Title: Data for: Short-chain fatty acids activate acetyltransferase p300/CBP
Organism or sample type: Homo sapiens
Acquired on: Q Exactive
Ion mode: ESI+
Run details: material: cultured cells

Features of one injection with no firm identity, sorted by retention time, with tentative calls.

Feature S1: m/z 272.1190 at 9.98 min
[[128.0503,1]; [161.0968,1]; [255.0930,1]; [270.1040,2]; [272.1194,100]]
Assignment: Precursor loses NH3 to 255.0930. Best ion formula, uncertain: C18H14N3+.

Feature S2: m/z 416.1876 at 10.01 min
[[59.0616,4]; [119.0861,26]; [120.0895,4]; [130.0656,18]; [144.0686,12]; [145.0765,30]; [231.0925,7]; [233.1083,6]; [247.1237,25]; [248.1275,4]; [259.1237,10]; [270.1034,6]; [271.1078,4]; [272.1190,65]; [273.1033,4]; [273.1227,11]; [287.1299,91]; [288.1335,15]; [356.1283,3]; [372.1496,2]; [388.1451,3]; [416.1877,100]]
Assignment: Fragments with one fitting formula: 145.0765 C9H9N2+, 130.0656 C9H8N+, 119.0861 C9H11+. No formula scored well. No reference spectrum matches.

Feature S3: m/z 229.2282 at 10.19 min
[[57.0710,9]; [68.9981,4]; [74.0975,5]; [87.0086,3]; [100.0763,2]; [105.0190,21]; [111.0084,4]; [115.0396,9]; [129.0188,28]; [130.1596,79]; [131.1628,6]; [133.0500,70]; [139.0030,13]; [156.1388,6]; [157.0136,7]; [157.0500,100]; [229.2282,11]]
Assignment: C13H29N2O+; most likely C13H28N2O as [M+H]+. No structure assigned. Some main peaks are unassigned, so the spectrum may be mixed.

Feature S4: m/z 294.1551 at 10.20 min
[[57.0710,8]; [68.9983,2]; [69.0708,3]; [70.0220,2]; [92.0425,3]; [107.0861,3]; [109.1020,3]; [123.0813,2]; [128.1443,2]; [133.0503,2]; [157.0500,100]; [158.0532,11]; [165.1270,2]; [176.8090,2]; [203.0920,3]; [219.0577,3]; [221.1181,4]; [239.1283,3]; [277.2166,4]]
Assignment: Likely Triethyl citrate, CCOC(=O)CC(O)(CC(=O)OCC)C(=O)OCC (C12H20O7, [M+NH4]+). Class: Carboxylic acids and derivatives. A better scan would help confirm this. (p = 0.83).
Ranked candidates for C12H20O7 [M+NH4]+: 0.83 Triethyl citrate, CCOC(=O)CC(O)(CC(=O)OCC)C(=O)OCC; 0.17 none of these

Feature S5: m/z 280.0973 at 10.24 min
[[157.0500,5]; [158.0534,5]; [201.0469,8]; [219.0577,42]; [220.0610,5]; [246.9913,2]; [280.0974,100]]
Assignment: Best ion formula, uncertain: C18H16OP+. What was isolated is the M+1 isotope of that ion.

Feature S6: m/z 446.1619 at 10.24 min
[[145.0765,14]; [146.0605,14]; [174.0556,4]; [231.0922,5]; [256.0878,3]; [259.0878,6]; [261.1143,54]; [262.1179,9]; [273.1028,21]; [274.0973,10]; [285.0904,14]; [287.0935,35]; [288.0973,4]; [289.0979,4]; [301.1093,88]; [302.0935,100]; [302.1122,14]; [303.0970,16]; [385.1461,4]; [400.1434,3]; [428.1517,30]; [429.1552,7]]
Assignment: Precursor loses H2O to 428.1517. Fragments with one fitting formula: 145.0765 C9H9N2+. Ranked ion formulas (unconfirmed): C19H24N7O4S+ 0.37. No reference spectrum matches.

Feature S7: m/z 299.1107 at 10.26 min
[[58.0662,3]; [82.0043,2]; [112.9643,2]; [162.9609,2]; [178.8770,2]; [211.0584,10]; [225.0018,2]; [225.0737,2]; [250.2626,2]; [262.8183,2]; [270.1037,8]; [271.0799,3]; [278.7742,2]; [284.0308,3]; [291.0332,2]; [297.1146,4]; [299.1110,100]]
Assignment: Precursor loses C2H4 to 271.0799. Ion formula C12H20NaO7+; adduct and structure open. A better scan would help confirm this.

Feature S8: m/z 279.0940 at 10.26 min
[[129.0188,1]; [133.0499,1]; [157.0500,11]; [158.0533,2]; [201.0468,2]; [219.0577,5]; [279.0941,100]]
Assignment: Precursor loses C6H6 to 201.0468. Best ion formula, uncertain: C18H16OP+.

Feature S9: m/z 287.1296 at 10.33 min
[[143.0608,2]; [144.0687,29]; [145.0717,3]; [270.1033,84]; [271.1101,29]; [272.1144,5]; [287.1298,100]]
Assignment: Precursor loses NH3 to 270.1033. Best ion formula, uncertain: C18H15N4+. (p = 0.67).
Ranked candidates for C18H14N4 [M+H]+: 0.11 Nc1ccc(-c2ccc(N)c3cccnc23)c2ncccc12 (in silico); 0.89 none of these

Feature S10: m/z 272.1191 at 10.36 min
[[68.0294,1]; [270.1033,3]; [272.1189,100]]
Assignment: Best ion formula, uncertain: C18H14N3+.

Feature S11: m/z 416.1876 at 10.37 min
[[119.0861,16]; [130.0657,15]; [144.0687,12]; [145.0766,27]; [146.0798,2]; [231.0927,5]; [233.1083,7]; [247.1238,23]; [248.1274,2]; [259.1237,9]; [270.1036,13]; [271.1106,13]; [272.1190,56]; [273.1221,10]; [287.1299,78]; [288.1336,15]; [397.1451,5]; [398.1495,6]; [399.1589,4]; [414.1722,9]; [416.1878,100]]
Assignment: Fragments with one fitting formula: 145.0766 C9H9N2+, 130.0657 C9H8N+, 119.0861 C9H11+. No formula scored well. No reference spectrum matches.

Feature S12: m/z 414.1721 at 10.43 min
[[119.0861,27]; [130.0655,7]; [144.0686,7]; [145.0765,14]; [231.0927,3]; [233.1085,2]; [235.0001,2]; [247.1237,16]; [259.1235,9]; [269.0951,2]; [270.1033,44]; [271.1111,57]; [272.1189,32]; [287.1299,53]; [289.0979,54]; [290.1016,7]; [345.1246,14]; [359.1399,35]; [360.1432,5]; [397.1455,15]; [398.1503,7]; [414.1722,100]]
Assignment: Precursor loses NH3 to 397.1455. Fragments with one fitting formula: 145.0765 C9H9N2+, 130.0655 C9H8N+, 119.0861 C9H11+. No formula scored well. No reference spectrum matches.

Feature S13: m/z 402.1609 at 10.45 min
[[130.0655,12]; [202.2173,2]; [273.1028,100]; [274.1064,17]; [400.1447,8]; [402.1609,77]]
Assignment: Fragments with one fitting formula: 130.0655 C9H8N+. No formula scored well. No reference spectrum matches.

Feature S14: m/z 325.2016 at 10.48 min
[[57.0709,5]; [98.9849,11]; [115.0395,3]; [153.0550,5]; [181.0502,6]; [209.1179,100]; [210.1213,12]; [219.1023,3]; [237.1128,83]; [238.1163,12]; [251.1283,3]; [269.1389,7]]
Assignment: C18H29O5+; most likely C18H28O5 as [M+H]+. No structure assigned. (p = 0.82)

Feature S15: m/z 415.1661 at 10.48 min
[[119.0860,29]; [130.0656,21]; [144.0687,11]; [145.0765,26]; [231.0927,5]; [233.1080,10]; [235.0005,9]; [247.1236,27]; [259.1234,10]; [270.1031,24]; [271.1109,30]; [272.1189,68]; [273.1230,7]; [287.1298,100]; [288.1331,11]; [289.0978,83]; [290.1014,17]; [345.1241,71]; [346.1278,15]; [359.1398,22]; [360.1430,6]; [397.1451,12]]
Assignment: Fragments with one fitting formula: 145.0765 C9H9N2+, 130.0656 C9H8N+, 119.0860 C9H11+. No formula scored well. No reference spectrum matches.

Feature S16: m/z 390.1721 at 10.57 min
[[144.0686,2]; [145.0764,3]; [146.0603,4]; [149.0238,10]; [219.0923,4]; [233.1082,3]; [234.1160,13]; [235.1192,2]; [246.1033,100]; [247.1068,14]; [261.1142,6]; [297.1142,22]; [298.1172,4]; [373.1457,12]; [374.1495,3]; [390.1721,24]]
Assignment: Precursor loses NH3 to 373.1457. Best ion formula, uncertain: C25H20N5+. (p = 0.66)

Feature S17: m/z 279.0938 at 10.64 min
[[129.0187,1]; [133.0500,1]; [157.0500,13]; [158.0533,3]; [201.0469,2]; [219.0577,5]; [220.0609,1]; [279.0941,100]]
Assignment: Precursor loses C6H6 to 201.0469. Best ion formula, uncertain: C18H16OP+.

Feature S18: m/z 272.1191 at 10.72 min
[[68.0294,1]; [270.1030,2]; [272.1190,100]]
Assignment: Best ion formula, uncertain: C18H14N3+.

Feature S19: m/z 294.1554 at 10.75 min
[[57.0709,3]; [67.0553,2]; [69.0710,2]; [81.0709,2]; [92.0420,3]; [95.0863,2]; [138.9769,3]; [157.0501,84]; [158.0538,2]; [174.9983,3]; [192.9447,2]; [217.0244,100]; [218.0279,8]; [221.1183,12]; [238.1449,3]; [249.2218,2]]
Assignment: Ion formula C12H24NO7+; adduct and structure open. A better scan would help confirm this. Some main peaks are unassigned, so the spectrum may be mixed.

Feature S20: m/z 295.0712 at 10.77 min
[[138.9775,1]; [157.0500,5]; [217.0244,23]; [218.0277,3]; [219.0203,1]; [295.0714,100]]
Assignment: Precursor loses C6H6 to 217.0244. Likely Triphenylphosphine sulfide, S=P(c1ccccc1)(c1ccccc1)c1ccccc1 (C18H15PS, [M+H]+). Class: Benzene and substituted derivatives. (p = 0.84).
Ranked candidates for C18H15PS [M+H]+: 0.84 Triphenylphosphine sulfide, S=P(c1ccccc1)(c1ccccc1)c1ccccc1; 0.04 2-diphenylphosphanylbenzenethiol, Sc1ccccc1P(c1ccccc1)c1ccccc1; 0.12 none of these

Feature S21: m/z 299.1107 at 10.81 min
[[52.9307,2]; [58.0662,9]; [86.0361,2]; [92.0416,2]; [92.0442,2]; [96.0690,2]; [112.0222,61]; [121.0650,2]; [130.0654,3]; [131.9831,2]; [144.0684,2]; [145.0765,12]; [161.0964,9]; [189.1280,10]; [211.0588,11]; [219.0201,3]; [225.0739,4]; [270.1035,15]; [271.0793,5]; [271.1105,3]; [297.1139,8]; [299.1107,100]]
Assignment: Best ion formula, uncertain: C12H20NaO7+.

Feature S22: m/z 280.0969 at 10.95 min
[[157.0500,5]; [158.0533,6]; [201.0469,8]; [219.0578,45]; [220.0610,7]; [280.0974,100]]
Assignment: Best ion formula, uncertain: C18H16OP+. What was isolated is the M+1 isotope of that ion.
